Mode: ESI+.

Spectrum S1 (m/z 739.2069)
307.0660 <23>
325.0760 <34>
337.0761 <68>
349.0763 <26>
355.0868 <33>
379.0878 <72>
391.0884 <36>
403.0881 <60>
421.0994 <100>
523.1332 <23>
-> Ion formula probably C33H39O19+. tR 4.3 min.

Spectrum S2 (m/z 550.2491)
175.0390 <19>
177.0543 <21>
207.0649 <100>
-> Ranked ion formulas (unconfirmed): C24H40NO13+ (85% of fragment height). The first would be C24H36O13 as [M+NH4]+. Under C24H40NO13+: main product ions: 207.0649 C11H11O4+, 177.0543 C10H9O3+, 175.0390 C10H7O3+. tR 4.4 min.

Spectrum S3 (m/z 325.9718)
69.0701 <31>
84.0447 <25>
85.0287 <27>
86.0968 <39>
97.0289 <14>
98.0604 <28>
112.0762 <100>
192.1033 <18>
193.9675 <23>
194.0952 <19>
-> Low-mass fragments fit 98.0604 C5H8NO+, 86.0968 C5H12N+, 85.0287 C4H5O2+, 84.0447 C4H6NO+, 69.0701 C5H9+. Possible markers: 86.0968 (leucine or isoleucine immonium), 84.0447 (glutamate or glutamine fragment). tR 4.4 min.

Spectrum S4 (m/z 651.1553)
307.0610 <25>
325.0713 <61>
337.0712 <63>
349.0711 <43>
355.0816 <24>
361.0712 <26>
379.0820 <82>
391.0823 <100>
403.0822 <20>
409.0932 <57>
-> Ion formula C29H31O17+; adduct and structure open. tR 4.4 min.

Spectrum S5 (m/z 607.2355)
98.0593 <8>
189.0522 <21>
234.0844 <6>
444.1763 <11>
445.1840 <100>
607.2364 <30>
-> Tentatively COc1cc(CC(CO)C(CO)Cc2cc(OC)c(OC3OC(CO)C(O)C(O)C3O)c(OC)c2)cc(OC)c1O or a related isomer (C28H40O13, [M+Na]+). Confidence 0.51. tR 4.4 min.
Chance of each structure for C28H40O13 [M+Na]+: 0.41 COc1cc(CC(CO)C(CO)Cc2cc(OC)c(OC3OC(CO)C(O)C(O)C3O)c(OC)c2)cc(OC)c1O; 0.18 COc1cc(CC(CO)C(COC2OC(CO)C(O)C(O)C2O)Cc2cc(OC)c(O)c(OC)c2)cc(OC)c1O; 0.03 COCC(Cc1cc(OC)c(O)c(OC)c1)C(COC1OC(CO)C(O)C(O)C1O)Cc1cc(O)c(O)c(OC)c1; 0.38 something else
Assigned peaks: m/z 189.0522 C9H10NaO3+; m/z 444.1763 C22H29NaO8+•; m/z 607.2364 C28H40NaO13+ precursor

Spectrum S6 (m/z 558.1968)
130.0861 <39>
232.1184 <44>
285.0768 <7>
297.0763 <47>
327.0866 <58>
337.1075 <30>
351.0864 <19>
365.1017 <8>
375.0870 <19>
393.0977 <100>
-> Ion C28H32NO11+, likely [M+H]+ of C28H31NO11; structure open. Likely class: Anthracyclines. Confidence 0.83. tR 4.4 min.
Chance of each structure for C28H31NO11 [M+H]+: 0.21 COCC(=O)C1(O)Cc2c(O)c3c(c(O)c2C(OC2CC(N)C(O)C(C)O2)C1)C(=O)c1c(OC)cccc1C3=O; 0.14 Rhodomycin D, CCC1(O)CC(OC2CC(N)C(O)C(C)O2)c2c(O)c3c(c(O)c2C1C(=O)OC)C(=O)c1cccc(O)c1C3=O; 0.05 COc1cccc2c1C(=O)c1c(O)c3c(c(O)c1C2=O)C(OC)C(O)(C(C)=O)CC3OC1CC(N)C(O)C(C)O1; 0.04 10-carboxy-13-deoxydaunorubicin, CCC1(O)CC(OC2CC(N)C(O)C(C)O2)c2c(O)c3c(c(O)c2C1C(=O)O)C(=O)c1cccc(OC)c1C3=O; 0.03 COc1cccc2c1C(=O)c1c(O)c3c(c(O)c1C2=O)CC(O)(C(C)=O)C(OC)C3OC1CC(N)C(O)C(C)O1; 0.53 something else
Assigned peaks: m/z 130.0861 C6H12NO2+; m/z 232.1184 C10H18NO5+; m/z 297.0763 C17H13O5+; m/z 327.0866 C18H15O6+; m/z 337.1075 C20H17O5+; m/z 351.0864 C20H15O6+; m/z 365.1017 C21H17O6+; m/z 393.0977 C25H15NO4+•

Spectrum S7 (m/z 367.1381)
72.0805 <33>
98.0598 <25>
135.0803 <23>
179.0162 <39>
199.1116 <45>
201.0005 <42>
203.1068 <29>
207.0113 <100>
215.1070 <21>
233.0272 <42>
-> Low-mass fragments fit 135.0803 C9H11O+, 98.0598 C5H8NO+, 72.0805 C4H10N+. tR 4.4 min.

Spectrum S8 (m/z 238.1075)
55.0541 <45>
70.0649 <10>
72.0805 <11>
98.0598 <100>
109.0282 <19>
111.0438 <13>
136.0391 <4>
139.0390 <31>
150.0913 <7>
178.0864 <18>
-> Ion C12H16NO4+, likely [M+H]+ of C12H15NO4; structure open. Confidence 0.70. tR 4.5 min.
Assigned peaks: m/z 55.0541 C4H7+; m/z 70.0649 C4H8N+; m/z 72.0805 C4H10N+; m/z 98.0598 C5H8NO+; m/z 109.0282 C6H5O2+; m/z 111.0438 C6H7O2+; m/z 136.0391 C7H6NO2+; m/z 139.0390 C7H7O3+ (loss of C5H9NO); m/z 150.0913 C9H12NO+ (loss of C3H4O3); m/z 178.0864 C10H12NO2+ (loss of C2H4O2)

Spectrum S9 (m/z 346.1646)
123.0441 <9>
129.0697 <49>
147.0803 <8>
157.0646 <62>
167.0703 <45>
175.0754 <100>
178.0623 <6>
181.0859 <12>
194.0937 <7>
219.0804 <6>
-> Ion C19H24NO5+, likely [M+NH4]+ of C19H20O5; structure open. Confidence 0.87. tR 4.5 min.
Assigned peaks: m/z 123.0441 C7H7O2+; m/z 129.0697 C10H9+; m/z 147.0803 C10H11O+; m/z 157.0646 C11H9O+; m/z 167.0703 C9H11O3+; m/z 175.0754 C11H11O2+; m/z 181.0859 C10H13O3+; m/z 219.0804 C16H11O+

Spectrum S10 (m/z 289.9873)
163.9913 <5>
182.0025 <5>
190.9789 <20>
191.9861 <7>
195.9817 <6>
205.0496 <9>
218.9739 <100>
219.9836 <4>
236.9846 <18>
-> Reads as inorganic or metal-containing ion. Confidence 0.80. tR 4.6 min.

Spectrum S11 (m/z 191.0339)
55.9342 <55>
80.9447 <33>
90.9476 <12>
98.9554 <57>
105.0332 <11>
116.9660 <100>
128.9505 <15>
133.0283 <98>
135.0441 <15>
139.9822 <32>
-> Ion C10H7O4+, likely [M+H]+ of C10H6O4; structure open. Some main peaks are unassigned, so the spectrum may be mixed. tR 4.6 min.

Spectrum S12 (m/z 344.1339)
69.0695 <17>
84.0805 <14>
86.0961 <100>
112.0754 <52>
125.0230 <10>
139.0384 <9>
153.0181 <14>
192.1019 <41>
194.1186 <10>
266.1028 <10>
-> Ion formula probably C15H22NO8+. Confidence 0.80. tR 4.7 min.
Assigned peaks: m/z 69.0695 C5H9+; m/z 84.0805 C5H10N+; m/z 86.0961 C5H12N+; m/z 112.0754 C6H10NO+; m/z 125.0230 C6H5O3+; m/z 139.0384 C7H7O3+; m/z 153.0181 C7H5O4+; m/z 192.1019 C11H14NO2+

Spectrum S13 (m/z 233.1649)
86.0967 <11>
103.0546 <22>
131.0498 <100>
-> Low-mass fragments fit 103.0546 C8H7+, 86.0967 C5H12N+. tR 4.7 min.

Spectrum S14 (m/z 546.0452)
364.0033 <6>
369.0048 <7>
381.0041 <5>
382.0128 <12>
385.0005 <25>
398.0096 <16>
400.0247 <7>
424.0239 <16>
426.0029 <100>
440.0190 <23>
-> Ranked ion formulas (unconfirmed): C22H16N3O12S+ (94% of fragment height). tR 4.7 min.

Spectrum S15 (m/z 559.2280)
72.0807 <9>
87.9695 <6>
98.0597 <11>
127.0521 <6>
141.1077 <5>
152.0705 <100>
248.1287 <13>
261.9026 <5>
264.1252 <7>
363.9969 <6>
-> Low-mass fragments fit 152.0705 C8H10NO2+, 98.0597 C5H8NO+, 72.0807 C4H10N+. tR 4.8 min.

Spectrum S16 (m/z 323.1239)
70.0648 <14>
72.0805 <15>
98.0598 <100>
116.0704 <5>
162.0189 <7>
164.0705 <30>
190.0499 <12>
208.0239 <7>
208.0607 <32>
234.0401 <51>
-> Ranked ion formulas (unconfirmed): C15H19N2O6+ (86% of fragment height). The first would be C15H18N2O6 as [M+H]+. Under C15H19N2O6+: peaks explained: 234.0401 C11H8NO5+, 208.0607 C10H10NO4+, 208.0239 C9H6NO5+, 190.0499 C10H8NO3+, 164.0705 C9H10NO2+, 116.0704 C5H10NO2+, 98.0598 C5H8NO+, 72.0805 C4H10N+, 70.0648 C4H8N+. tR 4.8 min.

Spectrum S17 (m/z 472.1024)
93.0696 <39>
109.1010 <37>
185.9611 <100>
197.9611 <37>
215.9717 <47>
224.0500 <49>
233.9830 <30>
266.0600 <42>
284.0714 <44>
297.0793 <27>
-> Low-mass fragments fit 109.1010 C8H13+, 93.0696 C7H9+. Ranked ion formulas (unconfirmed): C18H22N3O10S+ (92% of fragment height). tR 4.8 min.

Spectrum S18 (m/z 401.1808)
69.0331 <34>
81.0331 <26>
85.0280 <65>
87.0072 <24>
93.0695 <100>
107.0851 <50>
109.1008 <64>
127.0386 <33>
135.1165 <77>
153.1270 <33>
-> Ion C19H29O9+, likely [M+H]+ of C19H28O9; structure open. Confidence 0.82. tR 4.8 min.
Assigned peaks: m/z 69.0331 C4H5O+; m/z 81.0331 C5H5O+; m/z 85.0280 C4H5O2+; m/z 87.0072 C3H3O3+; m/z 93.0695 C7H9+; m/z 107.0851 C8H11+; m/z 109.1008 C8H13+; m/z 127.0386 C6H7O3+; m/z 135.1165 C10H15+; m/z 153.1270 C10H17O+

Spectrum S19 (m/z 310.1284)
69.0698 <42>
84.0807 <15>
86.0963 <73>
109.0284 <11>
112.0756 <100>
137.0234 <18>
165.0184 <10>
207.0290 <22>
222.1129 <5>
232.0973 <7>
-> Ion C15H20NO6+, likely [M+H]+ of C15H19NO6; structure open. Confidence 0.86. tR 4.8 min.
Assigned peaks: m/z 69.0698 C5H9+; m/z 84.0807 C5H10N+; m/z 86.0963 C5H12N+; m/z 109.0284 C6H5O2+; m/z 112.0756 C6H10NO+; m/z 137.0234 C7H5O3+; m/z 165.0184 C8H5O4+; m/z 207.0290 C10H7O5+; m/z 222.1129 C12H16NO3+ (loss of C3H4O3); m/z 232.0973 C13H14NO3+ (loss of C2H6O3)

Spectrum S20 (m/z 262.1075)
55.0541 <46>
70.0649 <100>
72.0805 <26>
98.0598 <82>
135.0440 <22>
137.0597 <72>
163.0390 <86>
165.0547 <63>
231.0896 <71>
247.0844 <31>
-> Ion C14H16NO4+, likely [M+H]+ of C14H15NO4; structure open. Confidence 0.81. tR 4.8 min.
Assigned peaks: m/z 55.0541 C4H7+; m/z 70.0649 C4H8N+; m/z 72.0805 C4H10N+; m/z 98.0598 C5H8NO+; m/z 135.0440 C8H7O2+; m/z 137.0597 C8H9O2+; m/z 163.0390 C9H7O3+ (loss of C5H9NO); m/z 165.0547 C9H9O3+ (loss of C5H7NO); m/z 247.0844 C13H13NO4+•

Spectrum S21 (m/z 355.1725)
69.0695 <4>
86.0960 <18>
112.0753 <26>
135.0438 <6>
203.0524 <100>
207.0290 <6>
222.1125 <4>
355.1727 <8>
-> Low-mass fragments fit 112.0753 C6H10NO+, 86.0960 C5H12N+. Possible markers: 86.0960 (leucine or isoleucine immonium). tR 4.9 min.

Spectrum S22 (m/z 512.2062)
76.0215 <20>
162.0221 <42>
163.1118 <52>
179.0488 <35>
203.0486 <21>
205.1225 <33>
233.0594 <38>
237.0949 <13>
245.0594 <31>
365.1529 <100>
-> Ion C23H34N3O8S+, likely [M+H]+ of C23H33N3O8S; structure open. Confidence 0.77. tR 4.9 min.
Chance of each structure for C23H33N3O8S [M+H]+: 0.15 CCCC(SCC(NC(=O)CCC(N)C(=O)O)C(=O)NCC(=O)O)C1(C)OC(=O)C2=C1CCC=C2; 0.05 CC(C)(C)c1ccc(C(CC(=O)O)SCC(NC(=O)CCC(N)C(=O)O)C(=O)NCC(=O)O)cc1 (in silico); 0.80 something else
Assigned peaks: m/z 76.0215 C2H6NS+; m/z 162.0221 C5H8NO3S+; m/z 163.1118 C11H15O+; m/z 205.1225 C13H17O2+; m/z 365.1529 C18H25N2O4S+

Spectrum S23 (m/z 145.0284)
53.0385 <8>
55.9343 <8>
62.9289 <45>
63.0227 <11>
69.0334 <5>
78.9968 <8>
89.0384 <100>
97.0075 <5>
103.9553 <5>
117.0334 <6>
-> Ion formula probably C9H5O2+. Confidence 0.51. tR 4.9 min.
Assigned peaks: m/z 63.0227 C5H3+ (loss of C4H2O2); m/z 89.0384 C7H5+ (loss of C2O2); m/z 117.0334 C8H5O+ (loss of CO)

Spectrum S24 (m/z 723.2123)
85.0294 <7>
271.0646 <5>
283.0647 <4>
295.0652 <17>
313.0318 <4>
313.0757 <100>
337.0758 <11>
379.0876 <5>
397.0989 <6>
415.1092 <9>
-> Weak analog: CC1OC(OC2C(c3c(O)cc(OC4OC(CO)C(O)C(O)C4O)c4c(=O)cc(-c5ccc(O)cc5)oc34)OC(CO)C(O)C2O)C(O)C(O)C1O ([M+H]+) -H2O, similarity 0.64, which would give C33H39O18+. tR 4.9 min.

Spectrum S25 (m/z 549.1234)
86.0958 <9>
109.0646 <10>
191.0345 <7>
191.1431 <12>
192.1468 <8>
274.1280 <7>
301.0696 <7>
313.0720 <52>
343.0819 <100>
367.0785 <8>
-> Low-mass fragments fit 109.0646 C7H9O+, 86.0958 C5H12N+. tR 5.0 min.

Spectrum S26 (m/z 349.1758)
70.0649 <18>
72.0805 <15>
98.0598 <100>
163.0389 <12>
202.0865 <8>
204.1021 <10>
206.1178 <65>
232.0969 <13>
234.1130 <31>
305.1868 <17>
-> Ion C18H25N2O5+, likely [M+H]+ of C18H24N2O5; structure open. Confidence 0.86. tR 5.1 min.
Assigned peaks: m/z 70.0649 C4H8N+; m/z 72.0805 C4H10N+; m/z 98.0598 C5H8NO+; m/z 163.0389 C9H7O3+; m/z 202.0865 C12H12NO2+; m/z 204.1021 C12H14NO2+; m/z 206.1178 C12H16NO2+; m/z 232.0969 C13H14NO3+; m/z 234.1130 C13H16NO3+

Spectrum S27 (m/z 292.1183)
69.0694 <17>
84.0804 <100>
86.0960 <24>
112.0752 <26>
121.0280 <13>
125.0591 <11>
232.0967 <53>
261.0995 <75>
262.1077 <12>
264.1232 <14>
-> Ion formula probably C15H18NO5+. Confidence 0.76. tR 5.1 min.
Assigned peaks: m/z 69.0694 C5H9+; m/z 84.0804 C5H10N+; m/z 86.0960 C5H12N+; m/z 112.0752 C6H10NO+; m/z 121.0280 C7H5O2+; m/z 125.0591 C7H9O2+; m/z 232.0967 C13H14NO3+ (loss of C2H4O2); m/z 261.0995 C14H15NO4+•; m/z 262.1077 C14H16NO4+ (loss of CH2O); m/z 264.1232 C14H18NO4+ (loss of CO)

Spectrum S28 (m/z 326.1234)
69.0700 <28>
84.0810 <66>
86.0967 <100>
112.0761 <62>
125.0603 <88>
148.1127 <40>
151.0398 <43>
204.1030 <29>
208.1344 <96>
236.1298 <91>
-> Ion formula probably C15H20NO7+. Confidence 0.59. tR 5.1 min.
Assigned peaks: m/z 69.0700 C5H9+; m/z 84.0810 C5H10N+; m/z 86.0967 C5H12N+; m/z 112.0761 C6H10NO+; m/z 125.0603 C7H9O2+; m/z 148.1127 C10H14N+

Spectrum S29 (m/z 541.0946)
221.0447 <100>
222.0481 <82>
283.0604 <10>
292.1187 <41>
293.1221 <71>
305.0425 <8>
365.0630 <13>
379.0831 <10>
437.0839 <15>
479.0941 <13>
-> Ion formula probably C24H22NaO13+. tR 5.1 min.

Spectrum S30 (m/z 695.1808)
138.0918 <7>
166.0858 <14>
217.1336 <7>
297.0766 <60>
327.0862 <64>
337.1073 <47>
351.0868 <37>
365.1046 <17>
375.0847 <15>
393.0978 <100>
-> Ion C31H35O18+, likely [M+H]+ of C31H34O18; structure open. tR 5.1 min.

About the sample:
Source: Piper
Mass spectrometer: Orbitrap ID-X
Preparation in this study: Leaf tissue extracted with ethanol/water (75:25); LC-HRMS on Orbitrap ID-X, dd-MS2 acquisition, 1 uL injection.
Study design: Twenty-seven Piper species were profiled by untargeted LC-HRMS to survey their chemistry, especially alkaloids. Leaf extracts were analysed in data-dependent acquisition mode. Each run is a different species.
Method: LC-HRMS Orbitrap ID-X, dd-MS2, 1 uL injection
Material: leaf
Extract: ethanol/water 75:25
Dataset: Piper Plants LC-HRMS Screening
